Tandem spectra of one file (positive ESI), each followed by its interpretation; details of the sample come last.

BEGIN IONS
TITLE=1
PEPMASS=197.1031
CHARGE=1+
56.999 54
57.071 78 C4H9+
85.883 55
95.061 161 C5H7N2+
96.056 77 C4H6N3+
110.072 206 C5H8N3+
112.088 58 C5H10N3+
113.083 999 C4H9N4+
124.087 69 C6H10N3+
137.082 460 C6H9N4+
151.099 197 C7H11N4+
155.093 567 C6H11N4O+
161.860 59
179.093 358 C8H11N4O+
195.146 61
197.104 250 C8H13N4O2+ precursor
END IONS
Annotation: Likely formula C8H12N4O2 ([M+H]+, ion C8H13N4O2+). A better scan would help confirm this. (p = 0.92). It comes off at 4.3 min.

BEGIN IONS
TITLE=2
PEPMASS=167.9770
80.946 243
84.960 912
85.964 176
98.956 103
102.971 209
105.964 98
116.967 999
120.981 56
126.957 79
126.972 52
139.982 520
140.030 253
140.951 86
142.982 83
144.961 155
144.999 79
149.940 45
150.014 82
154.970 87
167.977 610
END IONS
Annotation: Reads as inorganic or metal-containing ion. (p = 0.80). It comes off at 7.2 min.

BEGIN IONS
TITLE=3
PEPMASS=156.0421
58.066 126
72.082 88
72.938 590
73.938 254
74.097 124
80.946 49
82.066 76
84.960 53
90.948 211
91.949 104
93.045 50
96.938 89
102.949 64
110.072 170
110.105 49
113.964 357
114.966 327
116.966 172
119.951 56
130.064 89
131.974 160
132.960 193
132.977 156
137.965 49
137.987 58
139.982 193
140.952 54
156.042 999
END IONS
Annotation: Tentative composition C3H11NO4P+. This spectrum alone may not be enough to confirm it. Much of the strong signal is not assigned to this ion. It comes off at 1.9 min.

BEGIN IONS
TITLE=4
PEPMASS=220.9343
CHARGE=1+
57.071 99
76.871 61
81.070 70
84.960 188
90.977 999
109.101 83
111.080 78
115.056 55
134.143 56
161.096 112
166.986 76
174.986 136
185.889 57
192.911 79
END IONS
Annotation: No formula scored well. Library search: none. It comes off at 7.3 min.

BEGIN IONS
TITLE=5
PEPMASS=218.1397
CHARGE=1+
56.050 118 C3H6N+
68.050 120 C4H6N+
81.046 129 C4H5N2+
83.061 83 C4H7N2+
95.061 109 C5H7N2+
97.077 113 C5H9N2+
107.061 111 C6H7N2+
109.077 134 C6H9N2+
110.072 100 C5H8N3+
122.072 174 C6H8N3+
124.087 75 C6H10N3+
134.072 70 C7H8N3+
135.068 90 C6H7N4+
135.092 86 C8H11N2+
136.088 184 C7H10N3+
138.103 92 C7H12N3+
148.087 81 C8H10N3+
149.083 132 C7H9N4+
160.087 105 C9H10N3+
163.098 113 C8H11N4+
175.099 140 C9H11N4+
176.953 74
177.113 221
178.122 93 C9H14N4+•
180.077 325
191.129 87
201.114 198 C11H13N4+
218.140 999 C11H16N5+ precursor
END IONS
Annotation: Tentative composition C11H16N5+. This spectrum alone may not be enough to confirm it. (p = 0.82). It comes off at 5.3 min.

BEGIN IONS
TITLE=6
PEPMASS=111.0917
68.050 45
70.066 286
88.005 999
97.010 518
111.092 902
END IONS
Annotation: Ion formula C6H11N2+; adduct and structure open. Possibly formed in the source. Much of the strong signal is not assigned to this ion. It comes off at 4.4 min.

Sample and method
Instrument: Q Exactive Plus
Run details: method: C8 reverse phase, positive polarity, ddMS2, Q Exactive Plus; run type: pooled QC
Study: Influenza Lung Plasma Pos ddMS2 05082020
